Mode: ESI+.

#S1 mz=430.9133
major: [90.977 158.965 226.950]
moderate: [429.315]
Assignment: Reads as inorganic or metal-containing ion. tR 686 s.

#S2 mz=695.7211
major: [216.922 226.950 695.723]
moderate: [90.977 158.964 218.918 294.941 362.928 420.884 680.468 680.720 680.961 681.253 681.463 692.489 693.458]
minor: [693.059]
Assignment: Reads as inorganic or metal-containing ion. tR 690 s.

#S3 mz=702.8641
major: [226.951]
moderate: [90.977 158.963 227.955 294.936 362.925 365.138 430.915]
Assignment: Probably not a sample metabolite as such: salt cluster ion, C7H14O21P2Na9+. tR 691 s.

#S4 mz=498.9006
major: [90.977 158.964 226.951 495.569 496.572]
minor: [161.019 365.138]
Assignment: Reads as inorganic or metal-containing ion. tR 694 s.

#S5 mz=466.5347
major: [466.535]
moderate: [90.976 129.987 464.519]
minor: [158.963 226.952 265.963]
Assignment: Reads as inorganic or metal-containing ion. tR 696 s.

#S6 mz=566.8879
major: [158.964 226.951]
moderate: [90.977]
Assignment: Reads as inorganic or metal-containing ion. tR 699 s.

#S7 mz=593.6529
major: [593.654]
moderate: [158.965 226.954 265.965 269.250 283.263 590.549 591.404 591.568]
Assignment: Reads as inorganic or metal-containing ion. tR 699 s.

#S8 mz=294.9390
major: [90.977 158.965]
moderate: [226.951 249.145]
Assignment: Reads as inorganic or metal-containing ion. tR 700 s.

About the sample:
Acquired on: impact
Run details: run type: blank; method: C18 RP-UHPLC, positive mode, Bruker Maxis Impact
Data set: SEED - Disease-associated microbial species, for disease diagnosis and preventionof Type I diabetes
